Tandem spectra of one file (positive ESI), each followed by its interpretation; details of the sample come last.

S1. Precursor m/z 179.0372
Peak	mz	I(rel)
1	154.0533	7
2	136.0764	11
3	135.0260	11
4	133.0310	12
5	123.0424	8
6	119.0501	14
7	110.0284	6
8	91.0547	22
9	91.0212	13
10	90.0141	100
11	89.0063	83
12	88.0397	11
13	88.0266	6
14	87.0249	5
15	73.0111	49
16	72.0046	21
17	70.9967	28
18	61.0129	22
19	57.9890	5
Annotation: Losses from the precursor: CH2O2 to 133.0310. Low-mass fragments fit 91.0547 C7H7+. Commonly read as 91.0547 (benzyl or tropylium), though other structures fit. No confident formula. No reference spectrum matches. Retention time: 23 s.

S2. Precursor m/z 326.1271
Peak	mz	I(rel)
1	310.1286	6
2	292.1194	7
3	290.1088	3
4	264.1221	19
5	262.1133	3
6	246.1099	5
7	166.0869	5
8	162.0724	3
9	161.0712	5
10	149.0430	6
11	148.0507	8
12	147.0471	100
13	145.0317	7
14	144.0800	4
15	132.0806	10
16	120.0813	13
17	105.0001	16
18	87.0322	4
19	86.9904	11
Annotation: Low-mass fragments fit 132.0806 C9H10N+, 120.0813 C8H10N+. Tentative formulas, best first: C12H24NO7S+ (70% of fragment height). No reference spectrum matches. Retention time: 31 s.

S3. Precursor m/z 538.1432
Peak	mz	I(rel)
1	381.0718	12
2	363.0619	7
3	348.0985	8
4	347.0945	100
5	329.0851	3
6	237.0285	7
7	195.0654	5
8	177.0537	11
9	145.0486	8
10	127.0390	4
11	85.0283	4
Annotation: No confident formula. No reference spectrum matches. Retention time: 177 s.

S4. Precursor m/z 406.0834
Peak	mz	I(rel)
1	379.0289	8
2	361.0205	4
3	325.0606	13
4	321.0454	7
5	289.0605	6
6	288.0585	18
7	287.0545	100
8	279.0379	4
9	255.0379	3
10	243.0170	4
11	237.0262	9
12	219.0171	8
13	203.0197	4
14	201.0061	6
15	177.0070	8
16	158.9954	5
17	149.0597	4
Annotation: Tentative formulas, best first: C15H21ClN3O6S+ (85% of fragment height). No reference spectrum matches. Retention time: 198 s.

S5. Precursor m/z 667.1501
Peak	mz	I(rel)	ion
1	622.0303	18
2	464.0918	5
3	463.0882	17	C21H19O12+
4	289.0598	4
5	288.0594	19
6	287.0551	100	C15H11O6+
7	145.0510	8
8	97.0283	6	C5H5O2+
Annotation: Tentatively Luteolin 7-O-(2-apiosyl-6-malonyl)-glucoside, O=C(O)CC(=O)OCC1OC(Oc2cc(O)c3c(=O)cc(-c4ccc(O)c(O)c4)oc3c2)C(OC2OCC(O)(CO)C2O)C(O)C1O or a related isomer (C29H30O18, [M+H]+). Likely class: Flavonoids. Confidence 0.51. Retention time: 225 s.
Structure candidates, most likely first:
- 0.32 Luteolin 7-O-(2-apiosyl-6-malonyl)-glucoside, O=C(O)CC(=O)OCC1OC(Oc2cc(O)c3c(=O)cc(-c4ccc(O)c(O)c4)oc3c2)C(OC2OCC(O)(CO)C2O)C(O)C1O as [M+H]+
- 0.08 Cyanidin 3-(6''-malonylsambubioside), O=C(O)CC(=O)OCC1OC(Oc2cc3c(O)cc(O)cc3[o+]c2-c2ccc(O)c(O)c2)C(OC2OCC(O)C(O)C2O)C(O)C1O as [M]+
- 0.60 not listed

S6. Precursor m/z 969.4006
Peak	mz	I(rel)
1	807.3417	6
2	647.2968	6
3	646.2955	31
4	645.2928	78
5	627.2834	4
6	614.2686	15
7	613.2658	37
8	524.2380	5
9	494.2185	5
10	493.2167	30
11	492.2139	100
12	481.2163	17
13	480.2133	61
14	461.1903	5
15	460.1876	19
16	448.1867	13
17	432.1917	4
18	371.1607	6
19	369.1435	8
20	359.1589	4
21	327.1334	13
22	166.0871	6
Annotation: Losses from the precursor: C12H20O10 to 645.2928. Low-mass fragments fit 166.0871 C9H12NO2+. No confident formula. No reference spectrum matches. Retention time: 265 s.

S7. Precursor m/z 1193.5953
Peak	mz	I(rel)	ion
1	1193.5925	71	precursor
2	723.4337	14	C39H63O12+
3	578.3793	13
4	577.3712	35
5	416.3254	28
6	415.3195	100	C27H43O3+
7	397.3096	28	C27H41O2+
8	309.1173	24	C12H21O9+
9	293.1228	38	C12H21O8+
10	273.0993	23
11	271.2053	61	C19H27O+
12	257.1032	22	C12H17O6+
13	255.0856	14	C12H15O6+
14	253.1955	80	C19H25+
15	239.0931	23
16	167.1069	23	C10H15O2+
17	147.0649	79	C6H11O4+
18	145.0494	29	C6H9O4+
19	129.0550	53	C6H9O3+
20	127.0378	19
21	111.0450	18	C6H7O2+
22	85.0295	17	C4H5O2+
Annotation: Tentatively CC(CCC1(O)OC2CC3C4CC=C5CC(OC6OC(CO)C(OC7OC(CO)C(OC8OC(C)C(O)C(O)C8O)C(O)C7O)C(O)C6OC6OC(C)C(O)C(O)C6O)CCC5(C)C4CCC3(C)C2C1C)COC1OC(CO)C(O)C(O)C1O or a related isomer (C57H94O27, [M+H-H2O]+). Likely class: Steroids and steroid derivatives. Confidence 0.52. Retention time: 277 s.

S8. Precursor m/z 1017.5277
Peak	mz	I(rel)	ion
1	1017.5281	67	precursor
2	856.4783	25
3	855.4734	53	C44H71O16+
4	711.3607	18	C36H55O14+
5	416.3235	13
6	415.3209	41	C27H43O3+
7	397.3104	23	C27H41O2+
8	309.1183	17	C12H21O9+
9	283.2430	11	C21H31+
10	273.0963	11	C12H17O7+
11	272.2090	11
12	271.2057	60	C19H27O+
13	254.1978	22
14	253.1950	100	C19H25+
15	167.1069	21	C10H15O2+
16	163.0603	11	C6H11O5+
17	147.0651	64	C6H11O4+
18	145.0498	17	C6H9O4+
19	133.0489	17	C5H9O4+
20	129.0542	44	C6H9O3+
21	115.0758	14	C6H11O2+
22	85.0294	15	C4H5O2+
Annotation: Tentatively coreajaponins A, CC(CCC1(O)OC2CC3C4CC=C5CC(OC6OC(CO)C(OC7OCC(O)C(O)C7O)C(O)C6OC6OC(C)C(O)C(O)C6O)CCC5(C)C4CCC3(C)C2C1C)COC1OC(CO)C(O)C(O)C1O or a related isomer (C50H82O22, [M+H-H2O]+). Likely class: Steroids and steroid derivatives. Confidence 0.52. Retention time: 280 s.

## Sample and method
Source given for the study: food metagenome
MS platform: maXis
Method: dilution 1x
Material: long green onion
Data set: GFOP - subsets - Qemistree
Accession: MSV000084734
